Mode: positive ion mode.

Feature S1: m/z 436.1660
{m=237.057 h=0.13; m=238.267 h=0.06; m=239.078 h=0.17; m=386.259 h=0.07; m=387.115 h=1.00 = C23H16FN2O3+ (CH7NO lost); m=418.430 h=0.12; m=419.169 h=0.17}
ID: Best ion formula, uncertain: C24H23FN3O4+. This scan alone may not settle the call. Observed at 10.0 min.
Ranked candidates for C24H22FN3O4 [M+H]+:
  0.15 Exatecan, CCC1(O)C(=O)OCc2c1cc1n(c2=O)Cc2c-1nc1cc(F)c(C)c3c1c2C(N)CC3
  0.85 other

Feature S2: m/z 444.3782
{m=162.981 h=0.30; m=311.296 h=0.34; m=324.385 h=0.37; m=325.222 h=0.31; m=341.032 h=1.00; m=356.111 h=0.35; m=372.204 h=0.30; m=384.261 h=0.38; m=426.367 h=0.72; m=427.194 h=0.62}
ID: Reads as siloxane background ion. This scan alone may not settle the call. Observed at 10.1 min.

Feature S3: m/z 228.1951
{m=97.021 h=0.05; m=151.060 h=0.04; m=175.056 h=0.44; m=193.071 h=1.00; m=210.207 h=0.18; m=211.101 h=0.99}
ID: The ion is C13H26NO2+. This scan alone may not settle the call. Some main peaks are unassigned, so the spectrum may be mixed. Observed at 10.1 min.

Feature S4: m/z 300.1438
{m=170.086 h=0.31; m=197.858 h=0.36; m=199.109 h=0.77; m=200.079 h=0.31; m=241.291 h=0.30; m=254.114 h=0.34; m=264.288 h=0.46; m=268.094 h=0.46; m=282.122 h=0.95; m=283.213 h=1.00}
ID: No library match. No formula scored well. Observed at 10.2 min.

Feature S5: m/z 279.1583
{m=95.085 h=0.15 = C7H11+ (C9H12O4 lost); m=109.101 h=0.10 = C8H13+ (C8H10O4 lost); m=123.117 h=0.08 = C9H15+ (C7H8O4 lost); m=137.132 h=0.08 = C10H17+ (C6H6O4 lost); m=149.023 h=1.00 = C8H5O3+ (C8H18O lost); m=173.132 h=0.05 = C13H17+ (C3H6O4 lost); m=195.138 h=0.04 = C12H19O2+ (C4H4O2 lost); m=261.221 h=0.04}
ID: C16H23O4+; most likely C16H22O4 as [M+H]+. No structure assigned. Class: Benzene and substituted derivatives. Observed at 10.3 min.
Ranked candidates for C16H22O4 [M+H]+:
  0.30 Dibutyl phthalate, CCCCOC(=O)c1ccccc1C(=O)OCCCC
  0.07 Diisobutyl phthalate, CC(C)COC(=O)c1ccccc1C(=O)OCC(C)C
  0.05 MEHP, CCCCC(CC)COC(=O)c1ccccc1C(=O)O
  0.58 other

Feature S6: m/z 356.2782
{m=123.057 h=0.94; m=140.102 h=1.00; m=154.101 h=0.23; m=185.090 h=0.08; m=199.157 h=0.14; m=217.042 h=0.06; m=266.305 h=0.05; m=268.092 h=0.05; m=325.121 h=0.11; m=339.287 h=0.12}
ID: Best ion formula, uncertain: C20H38NO4+. This scan alone may not settle the call. Some main peaks are unassigned, so the spectrum may be mixed. Observed at 10.4 min.

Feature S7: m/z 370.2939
{m=80.997 h=0.13 = C4HO2+; m=98.061 h=0.11; m=123.032 h=1.00 = C6H5NO2+•; m=154.124 h=0.38; m=198.999 h=0.26; m=217.192 h=0.13; m=310.269 h=0.05; m=311.373 h=0.20; m=339.231 h=0.06}
ID: Best ion formula, uncertain: C21H40NO4+. Observed at 10.5 min.

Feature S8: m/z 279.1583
{m=95.085 h=0.08 = C7H11+ (C9H12O4 lost); m=109.101 h=0.05 = C8H13+ (C8H10O4 lost); m=149.023 h=1.00 = C8H5O3+ (C8H18O lost)}
ID: Tentatively Dibutyl phthalate, CCCCOC(=O)c1ccccc1C(=O)OCCCC or a related isomer (C16H22O4, [M+H]+). Class: Benzene and substituted derivatives. Observed at 10.6 min.
Ranked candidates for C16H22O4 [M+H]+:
  0.51 Dibutyl phthalate, CCCCOC(=O)c1ccccc1C(=O)OCCCC
  0.07 Diisobutyl phthalate, CC(C)COC(=O)c1ccccc1C(=O)OCC(C)C
  0.05 MEHP, CCCCC(CC)COC(=O)c1ccccc1C(=O)O
  0.37 other

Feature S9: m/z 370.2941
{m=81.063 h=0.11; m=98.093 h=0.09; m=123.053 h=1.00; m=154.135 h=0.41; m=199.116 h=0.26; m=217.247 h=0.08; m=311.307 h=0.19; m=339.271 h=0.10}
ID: Best ion formula, uncertain: C21H40NO4+. Observed at 10.8 min.

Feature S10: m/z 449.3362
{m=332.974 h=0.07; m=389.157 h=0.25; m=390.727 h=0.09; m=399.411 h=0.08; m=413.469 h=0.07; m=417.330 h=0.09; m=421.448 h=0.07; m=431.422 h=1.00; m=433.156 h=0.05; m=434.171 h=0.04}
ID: Best ion formula, uncertain: C26H45N2O4+. This scan alone may not settle the call. Some main peaks are unassigned, so the spectrum may be mixed. Observed at 10.9 min.

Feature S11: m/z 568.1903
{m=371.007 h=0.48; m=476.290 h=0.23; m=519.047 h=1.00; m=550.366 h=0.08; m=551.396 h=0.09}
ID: Reads as siloxane background ion. This scan alone may not settle the call. Observed at 10.9 min.

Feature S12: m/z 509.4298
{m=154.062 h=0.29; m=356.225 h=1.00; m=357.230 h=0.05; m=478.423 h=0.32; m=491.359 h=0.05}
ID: Best ion formula, uncertain: C30H57N2O4+. This scan alone may not settle the call. Observed at 11.0 min.

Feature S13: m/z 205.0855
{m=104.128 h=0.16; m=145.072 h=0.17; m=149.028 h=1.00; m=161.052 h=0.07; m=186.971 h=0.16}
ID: Best ion formula, uncertain: C12H13O3+. This scan alone may not settle the call. Some main peaks are unassigned, so the spectrum may be mixed. Observed at 11.3 min.

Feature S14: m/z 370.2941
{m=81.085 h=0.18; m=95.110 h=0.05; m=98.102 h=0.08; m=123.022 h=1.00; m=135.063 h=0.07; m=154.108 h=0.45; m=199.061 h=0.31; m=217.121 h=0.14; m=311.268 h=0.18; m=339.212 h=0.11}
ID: Best ion formula, uncertain: C21H40NO4+. This scan alone may not settle the call. Observed at 11.4 min.

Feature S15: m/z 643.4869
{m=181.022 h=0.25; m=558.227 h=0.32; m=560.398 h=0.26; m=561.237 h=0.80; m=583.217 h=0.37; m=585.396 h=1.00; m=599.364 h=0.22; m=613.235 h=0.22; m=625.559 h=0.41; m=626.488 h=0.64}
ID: The ion is C35H67N2O8+. Another ion of the same compound would help confirm this. Observed at 11.5 min.

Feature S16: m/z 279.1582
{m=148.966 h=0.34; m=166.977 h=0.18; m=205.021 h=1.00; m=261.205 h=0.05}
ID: The ion is C16H23O4+. This scan alone may not settle the call. Some main peaks are unassigned, so the spectrum may be mixed. Observed at 11.6 min.

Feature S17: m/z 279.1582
{m=95.085 h=0.07 = C7H11+ (C9H12O4 lost); m=149.023 h=1.00 = C8H5O3+ (C8H18O lost); m=220.970 h=0.04}
ID: C16H23O4+; most likely C16H22O4 as [M+H]+. No structure assigned. Observed at 12.3 min.
Ranked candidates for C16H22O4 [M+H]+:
  0.30 Dibutyl phthalate, CCCCOC(=O)c1ccccc1C(=O)OCCCC
  0.11 Diisobutyl phthalate, CC(C)COC(=O)c1ccccc1C(=O)OCC(C)C
  0.08 MEHP, CCCCC(CC)COC(=O)c1ccccc1C(=O)O
  0.05 Octyl hydrogen phthalate, CCCCCCCCOC(=O)c1ccccc1C(=O)O
  0.46 other

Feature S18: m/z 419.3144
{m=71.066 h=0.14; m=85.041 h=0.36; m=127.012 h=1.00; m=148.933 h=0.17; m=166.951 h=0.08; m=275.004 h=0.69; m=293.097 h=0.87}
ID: The ion is C26H43O4+. This scan alone may not settle the call. Some main peaks are unassigned, so the spectrum may be mixed. Observed at 12.7 min.

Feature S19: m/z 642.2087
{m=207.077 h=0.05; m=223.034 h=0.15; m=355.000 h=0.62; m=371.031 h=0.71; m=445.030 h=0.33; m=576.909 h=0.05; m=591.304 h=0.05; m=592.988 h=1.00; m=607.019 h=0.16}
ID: Reads as siloxane background ion. This scan alone may not settle the call. Observed at 12.8 min.

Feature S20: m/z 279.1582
{m=149.023 h=1.00 = C8H5O3+ (C8H18O lost); m=220.971 h=0.04}
ID: Tentatively Dibutyl phthalate, CCCCOC(=O)c1ccccc1C(=O)OCCCC or a related isomer (C16H22O4, [M+H]+). Class: Benzene and substituted derivatives. Observed at 12.9 min.
Ranked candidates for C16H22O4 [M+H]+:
  0.52 Dibutyl phthalate, CCCCOC(=O)c1ccccc1C(=O)OCCCC
  0.07 Diisobutyl phthalate, CC(C)COC(=O)c1ccccc1C(=O)OCC(C)C
  0.05 MEHP, CCCCC(CC)COC(=O)c1ccccc1C(=O)O
  0.36 other

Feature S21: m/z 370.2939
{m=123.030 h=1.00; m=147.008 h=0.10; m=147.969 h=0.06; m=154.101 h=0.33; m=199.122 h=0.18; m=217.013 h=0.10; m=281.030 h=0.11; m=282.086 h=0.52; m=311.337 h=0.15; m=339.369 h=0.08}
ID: Best ion formula, uncertain: C21H40NO4+. This scan alone may not settle the call. Observed at 12.9 min.

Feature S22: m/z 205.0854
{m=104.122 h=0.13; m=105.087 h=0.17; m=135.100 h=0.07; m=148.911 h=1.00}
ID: Best ion formula, uncertain: C12H13O3+. This scan alone may not settle the call. Some main peaks are unassigned, so the spectrum may be mixed. Observed at 13.2 min.

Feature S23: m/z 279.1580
{m=149.023 h=1.00 = C8H5O3+ (C8H18O lost)}
ID: C16H23O4+; most likely C16H22O4 as [M+H]+. No structure assigned. Class: Benzene and substituted derivatives. Observed at 13.4 min.
Ranked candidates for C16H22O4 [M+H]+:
  0.30 Dibutyl phthalate, CCCCOC(=O)c1ccccc1C(=O)OCCCC
  0.11 Diisobutyl phthalate, CC(C)COC(=O)c1ccccc1C(=O)OCC(C)C
  0.08 MEHP, CCCCC(CC)COC(=O)c1ccccc1C(=O)O
  0.05 Octyl hydrogen phthalate, CCCCCCCCOC(=O)c1ccccc1C(=O)O
  0.46 other

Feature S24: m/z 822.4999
{m=325.192 h=0.10; m=368.157 h=0.30 = C18H23N3NaO4+; m=382.157 h=0.08; m=386.124 h=0.21; m=586.315 h=1.00; m=588.246 h=0.07; m=604.398 h=0.45; m=762.629 h=0.05; m=763.513 h=0.21; m=766.454 h=0.33}
ID: C48H69N3NaO7+; most likely C48H69N3O7 as [M+Na]+. No structure assigned. This scan alone may not settle the call. Observed at 13.5 min.
Ranked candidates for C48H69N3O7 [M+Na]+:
  0.05 CC(C)(C)c1cc(Cn2c(=O)n(Cc3cc(C(C)(C)C)c(O)c(C(C)(C)C)c3)c(=O)n(Cc3cc(C(C)(C)C)c(O)c(C(C)(C)CO)c3)c2=O)cc(C(C)(C)C)c1O (in silico)
  0.03 CC(C)(C)c1cc(Cn2c(=O)n(Cc3cc(C(C)(C)C)c(O)c(C(C)(C)C)c3)c(=O)n(C(O)c3cc(C(C)(C)C)c(O)c(C(C)(C)C)c3)c2=O)cc(C(C)(C)C)c1O (in silico)
  0.03 CC(C)(C)c1cc(Cn2c(=O)n(Cc3cc(C(C)(C)C)c(O)c(C(C)(C)C)c3)c(=O)n(Cc3cc(C(C)(C)C)c(O)c(C(C)(C)C)c3O)c2=O)cc(C(C)(C)C)c1O (in silico)
  0.89 other

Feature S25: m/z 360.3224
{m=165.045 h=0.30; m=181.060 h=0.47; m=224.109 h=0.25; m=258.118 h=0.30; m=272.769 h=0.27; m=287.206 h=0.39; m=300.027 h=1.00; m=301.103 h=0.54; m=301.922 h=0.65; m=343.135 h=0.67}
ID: The ion is C22H43NNaO+. Another ion of the same compound would help confirm this. Observed at 13.7 min.

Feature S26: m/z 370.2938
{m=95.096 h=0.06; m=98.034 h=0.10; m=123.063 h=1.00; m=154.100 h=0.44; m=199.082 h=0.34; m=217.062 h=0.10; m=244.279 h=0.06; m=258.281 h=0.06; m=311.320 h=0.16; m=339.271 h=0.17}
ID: Best ion formula, uncertain: C21H40NO4+. This scan alone may not settle the call. Some main peaks are unassigned, so the spectrum may be mixed. Observed at 13.8 min.

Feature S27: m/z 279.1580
{m=149.023 h=1.00 = C8H5O3+ (C8H18O lost)}
ID: C16H23O4+; most likely C16H22O4 as [M+H]+. No structure assigned. Observed at 13.8 min.
Ranked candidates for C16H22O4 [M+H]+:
  0.30 Dibutyl phthalate, CCCCOC(=O)c1ccccc1C(=O)OCCCC
  0.11 Diisobutyl phthalate, CC(C)COC(=O)c1ccccc1C(=O)OCC(C)C
  0.08 MEHP, CCCCC(CC)COC(=O)c1ccccc1C(=O)O
  0.05 Octyl hydrogen phthalate, CCCCCCCCOC(=O)c1ccccc1C(=O)O
  0.46 other

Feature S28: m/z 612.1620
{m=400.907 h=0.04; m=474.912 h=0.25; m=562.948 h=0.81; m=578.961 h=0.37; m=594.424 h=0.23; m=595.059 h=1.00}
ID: Reads as siloxane background ion. This scan alone may not settle the call. Observed at 13.9 min.

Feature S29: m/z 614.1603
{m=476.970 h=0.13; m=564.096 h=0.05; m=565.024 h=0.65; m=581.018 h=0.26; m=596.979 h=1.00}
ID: Reads as siloxane background ion. This scan alone may not settle the call. Observed at 13.9 min.

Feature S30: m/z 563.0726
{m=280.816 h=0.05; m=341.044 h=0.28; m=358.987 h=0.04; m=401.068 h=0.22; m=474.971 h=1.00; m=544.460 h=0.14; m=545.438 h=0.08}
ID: Reads as siloxane background ion. This scan alone may not settle the call. Observed at 13.9 min.

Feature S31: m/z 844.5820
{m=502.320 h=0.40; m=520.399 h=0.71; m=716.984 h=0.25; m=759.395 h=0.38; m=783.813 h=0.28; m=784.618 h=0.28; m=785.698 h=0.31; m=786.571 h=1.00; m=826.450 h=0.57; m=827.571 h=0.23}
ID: Best ion formula, uncertain: C49H83NO8P+. This scan alone may not settle the call. Observed at 14.1 min.

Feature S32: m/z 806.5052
{m=152.007 h=0.05 = C3H3N3NaO3+; m=219.174 h=0.04 = C15H23O+; m=241.156 h=0.04 = C15H22NaO+; m=370.173 h=0.20; m=588.341 h=0.15; m=806.506 h=1.00 = C48H69N3NaO6+ (precursor)}
ID: Tentatively CC(C)Cc1cc(Cn2c(=O)n(Cc3cc(CC(C)C)c(O)c(C(C)(C)C)c3)c(=O)n(Cc3cc(CC(C)C)c(O)c(C(C)(C)C)c3)c2=O)cc(C(C)(C)C)c1O or a related isomer (C48H69N3O6, [M+Na]+). Class: Benzene and substituted derivatives. Observed at 14.1 min.
Ranked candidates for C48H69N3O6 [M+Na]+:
  0.30 Irganox 3114, CC(C)(C)c1cc(Cn2c(=O)n(Cc3cc(C(C)(C)C)c(O)c(C(C)(C)C)c3)c(=O)n(Cc3cc(C(C)(C)C)c(O)c(C(C)(C)C)c3)c2=O)cc(C(C)(C)C)c1O
  0.03 CC(C)Cc1cc(Cn2c(=O)n(Cc3cc(CC(C)C)c(O)c(C(C)(C)C)c3)c(=O)n(Cc3cc(CC(C)C)c(O)c(C(C)(C)C)c3)c2=O)cc(C(C)(C)C)c1O
  0.67 other

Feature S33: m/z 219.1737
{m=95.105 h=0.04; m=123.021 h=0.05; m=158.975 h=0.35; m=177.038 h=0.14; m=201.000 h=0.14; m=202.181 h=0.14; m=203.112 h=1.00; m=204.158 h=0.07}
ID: Best ion formula, uncertain: C15H23O+. This scan alone may not settle the call. Some main peaks are unassigned, so the spectrum may be mixed. Observed at 14.1 min.

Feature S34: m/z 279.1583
{m=149.023 h=1.00 = C8H5O3+ (C8H18O lost)}
ID: C16H23O4+; most likely C16H22O4 as [M+H]+. No structure assigned. Class: Benzene and substituted derivatives. Observed at 14.2 min.
Ranked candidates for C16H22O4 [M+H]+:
  0.29 Diisobutyl phthalate, CC(C)COC(=O)c1ccccc1C(=O)OCC(C)C
  0.06 Octyl hydrogen phthalate, CCCCCCCCOC(=O)c1ccccc1C(=O)O
  0.06 Dibutyl phthalate, CCCCOC(=O)c1ccccc1C(=O)OCCCC
  0.59 other

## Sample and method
Instrument: LTQ Velos ETD
Run type: pooled QC
Method: LC-MS/MS lipidomics positive mode
Data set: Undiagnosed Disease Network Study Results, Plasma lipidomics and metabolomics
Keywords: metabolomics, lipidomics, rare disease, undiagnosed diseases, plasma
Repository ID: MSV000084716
